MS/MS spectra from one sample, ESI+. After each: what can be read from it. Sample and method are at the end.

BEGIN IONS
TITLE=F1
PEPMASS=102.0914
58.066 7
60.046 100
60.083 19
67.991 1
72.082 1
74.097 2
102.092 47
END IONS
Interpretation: Ion formula probably C5H12NO+. RT = 1.0 min

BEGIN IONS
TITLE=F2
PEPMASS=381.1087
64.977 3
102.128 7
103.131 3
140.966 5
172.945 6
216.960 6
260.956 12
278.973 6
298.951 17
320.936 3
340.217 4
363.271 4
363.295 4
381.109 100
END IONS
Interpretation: Composition C20H22KO5+; not identified further. This ion alone may not settle the call. RT = 1.0 min

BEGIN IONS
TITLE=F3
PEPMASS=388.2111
83.049 3 C5H7O+
101.061 5
105.070 5 C8H9+
111.045 6 C6H7O2+
129.054 16 C6H9O3+
133.086 7
163.074 12 C10H11O2+
241.182 5
259.192 3
328.217 7
343.155 3 C20H23O5+ loss of C2H7N
371.225 9
371.317 22
388.211 100 C22H30NO5+ precursor
END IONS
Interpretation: Ion formula probably C22H30NO5+. This spectrum alone may not be enough to confirm it. RT = 1.0 min

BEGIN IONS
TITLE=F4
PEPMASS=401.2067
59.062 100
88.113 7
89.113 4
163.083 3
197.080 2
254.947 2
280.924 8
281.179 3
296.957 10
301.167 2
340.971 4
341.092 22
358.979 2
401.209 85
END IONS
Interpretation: Composition C22H29N2O5+; not identified further. This ion alone may not settle the call. RT = 1.0 min

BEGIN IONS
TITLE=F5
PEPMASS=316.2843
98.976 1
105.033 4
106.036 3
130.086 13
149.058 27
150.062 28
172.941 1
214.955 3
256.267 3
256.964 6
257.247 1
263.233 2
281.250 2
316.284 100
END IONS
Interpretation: Ion formula probably C18H38NO3+. RT = 0.7 min

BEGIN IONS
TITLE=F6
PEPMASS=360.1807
105.034 16 C7H5O+
163.074 100 C10H11O2+
343.154 12 C20H23O5+ loss of NH3
360.180 2 C20H26NO5+ precursor
END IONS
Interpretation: Tentatively Di(propylene glycol) dibenzoate, CC(COCC(C)OC(=O)c1ccccc1)OC(=O)c1ccccc1 or a related isomer (C20H22O5, [M+NH4]+). RT = 1.0 min.
Chance of each structure for C20H22O5 [M+NH4]+: Di(propylene glycol) dibenzoate, CC(COCC(C)OC(=O)c1ccccc1)OC(=O)c1ccccc1, p=0.29 | 2-(2-benzoyloxypropoxy)propyl benzoate, CC(COC(=O)c1ccccc1)OCC(C)OC(=O)c1ccccc1, p=0.10 | 2-(1-benzoyloxypropan-2-yloxy)propyl benzoate, CC(COC(=O)c1ccccc1)OC(C)COC(=O)c1ccccc1, p=0.08 | 3-(3-benzoyloxypropoxy)propyl benzoate, O=C(OCCCOCCCOC(=O)c1ccccc1)c1ccccc1, p=0.07 | something else, p=0.46

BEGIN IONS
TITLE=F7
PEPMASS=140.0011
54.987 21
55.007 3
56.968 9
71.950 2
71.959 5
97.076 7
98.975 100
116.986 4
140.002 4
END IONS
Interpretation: Reads as inorganic or metal-containing ion. RT = 0.9 min

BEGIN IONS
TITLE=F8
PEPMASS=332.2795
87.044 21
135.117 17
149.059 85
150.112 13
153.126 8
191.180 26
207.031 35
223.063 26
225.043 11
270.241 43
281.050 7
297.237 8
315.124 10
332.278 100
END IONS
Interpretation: Fragments with one fitting formula: 150.112 C6H16NO3+, 87.044 C4H7O2+. No formula scored well. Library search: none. RT = 0.9 min

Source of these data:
This injection: method: QTOF positive mode; material: lipid standards; run type: standard
Title: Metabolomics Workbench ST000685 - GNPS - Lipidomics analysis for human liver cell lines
